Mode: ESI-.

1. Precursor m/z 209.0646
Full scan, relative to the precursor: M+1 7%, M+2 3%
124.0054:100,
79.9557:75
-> Ion formula probably C7H13O7-. Another ion of the same compound would help confirm this. Some main peaks are unassigned, so the spectrum may be mixed. Observed at 50 s. Collision energy 15.

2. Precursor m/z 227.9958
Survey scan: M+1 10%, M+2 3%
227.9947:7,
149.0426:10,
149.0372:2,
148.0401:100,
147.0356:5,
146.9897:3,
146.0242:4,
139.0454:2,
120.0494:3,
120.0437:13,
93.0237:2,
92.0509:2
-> Mass differences fit SO3 to 148.0401. Ranked ion formulas (unconfirmed): C8H6NO5S-, score 0.54. If right, neutral C8H7NO5S, [M-H]-. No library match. Observed at 63 s. Collision energy 15.

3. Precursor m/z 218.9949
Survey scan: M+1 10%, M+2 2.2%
218.9958:24 <C7H7O6S- (precursor)>,
204.9758:4,
152.8952:4,
141.0179:26,
140.0405:4,
139.0392:34 <C7H7O3- loss of SO3>,
136.0395:8,
126.0216:3,
125.0198:18,
125.0127:3,
124.0164:93,
123.0091:100,
116.0330:5,
95.0637:3,
95.0140:22 <C5H3O2- loss of C2H4O4S>,
85.0294:3,
82.9674:4,
79.9556:6,
78.9597:4,
73.0272:8
-> C7H7O6S-; most likely C7H8O6S as [M-H]-. No structure assigned. A better scan would help confirm this. Observed at 72 s. Collision energy 15.

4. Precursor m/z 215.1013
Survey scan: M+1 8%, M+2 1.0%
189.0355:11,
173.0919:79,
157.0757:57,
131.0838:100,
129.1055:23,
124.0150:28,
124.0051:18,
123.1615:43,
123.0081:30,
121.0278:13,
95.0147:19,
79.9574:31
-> Mass differences fit C2H2O to 173.0919. No formula scored well. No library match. Observed at 96 s. Collision energy 15.

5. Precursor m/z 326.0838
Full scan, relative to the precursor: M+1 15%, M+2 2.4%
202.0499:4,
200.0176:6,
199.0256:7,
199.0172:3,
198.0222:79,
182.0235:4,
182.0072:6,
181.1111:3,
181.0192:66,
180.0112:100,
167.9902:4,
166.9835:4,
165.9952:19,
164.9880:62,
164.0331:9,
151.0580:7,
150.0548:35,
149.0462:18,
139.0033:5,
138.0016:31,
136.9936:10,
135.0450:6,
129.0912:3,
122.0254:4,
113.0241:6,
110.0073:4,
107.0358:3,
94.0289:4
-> Ranked ion formulas (unconfirmed): C15H14F2NO5-, score 0.82. If right, neutral C15H15F2NO5, [M-H]-. Under C15H14F2NO5-: assigned ions: 200.0176 C8H4F2NO3-, 164.0331 C9H4F2N-, 149.0462 C5H9O5-, 138.0016 C3H2F2NO3-, 135.0450 C8H7O2-, 113.0241 C5H5O3-, 110.0073 C2H2F2NO2-. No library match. Observed at 109 s. Collision energy 15.

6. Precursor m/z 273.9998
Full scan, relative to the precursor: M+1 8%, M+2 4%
273.9982:10,
230.0107:4,
195.0476:8,
194.0452:47 <C9H8NO4- loss of SO3>,
151.0588:6,
150.0557:100 <C8H8NO2- loss of CO5S>,
148.0409:4,
124.0066:12,
93.0340:15 <C6H5O- loss of C3H3NO6S>
-> [M-H]- of C9H9NO7S; probably 4-Hydroxyhippuric acid sulfate, O=C(O)CNC(=O)c1cccc(OS(=O)(=O)O)c1 or a near isomer. Observed at 116 s. Collision energy 15.
Possible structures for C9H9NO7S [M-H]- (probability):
  4-Hydroxyhippuric acid sulfate, O=C(O)CNC(=O)c1cccc(OS(=O)(=O)O)c1: 45%
  something else: 55%

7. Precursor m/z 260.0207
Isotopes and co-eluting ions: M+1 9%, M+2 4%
260.0206:3 <C9H10NO6S- (precursor)>,
181.0678:2,
180.0659:22 <C9H10NO3- loss of SO3>,
166.0457:8,
166.0259:2,
165.0426:100,
150.0195:3,
137.0604:7 <C8H9O2- loss of CHNO4S>,
123.0295:4,
122.0244:27 <C6H4NO2- loss of C3H6O4S>,
94.0298:4
-> Tentatively (4-acetamido-2-methoxyphenyl) hydrogen sulfate, COc1cc(NC(C)=O)ccc1OS(=O)(=O)O or a related isomer (C9H11NO6S, [M-H]-). Class: Organic sulfuric acids and derivatives. Observed at 118 s. Collision energy 15.
Possible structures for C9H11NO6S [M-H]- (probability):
  (4-acetamido-2-methoxyphenyl) hydrogen sulfate, COc1cc(NC(C)=O)ccc1OS(=O)(=O)O: 30%
  something else: 70%

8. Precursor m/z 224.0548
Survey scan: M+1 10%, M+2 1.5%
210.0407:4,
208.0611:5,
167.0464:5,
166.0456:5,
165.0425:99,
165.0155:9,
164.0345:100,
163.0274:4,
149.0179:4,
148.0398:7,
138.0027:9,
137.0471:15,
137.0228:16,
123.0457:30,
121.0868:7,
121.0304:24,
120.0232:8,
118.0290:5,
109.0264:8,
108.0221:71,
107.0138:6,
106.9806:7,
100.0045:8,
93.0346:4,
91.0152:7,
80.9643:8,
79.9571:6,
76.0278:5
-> Mass differences fit C2H4O2 to 164.0345. Ranked ion formulas (unconfirmed): C10H10NO5-, score 0.75. If right, neutral C10H11NO5, [M-H]-. Under C10H10NO5-: peaks explained: 164.0345 C8H6NO3-, 148.0398 C8H6NO2-, 123.0457 C7H7O2-, 121.0304 C7H5O2-, 118.0290 C7H4NO-, 100.0045 C3H2NO3-, 93.0346 C6H5O-. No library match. Observed at 126 s. Collision energy 15.

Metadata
Acquired on: Waters SYNAPT G2-S
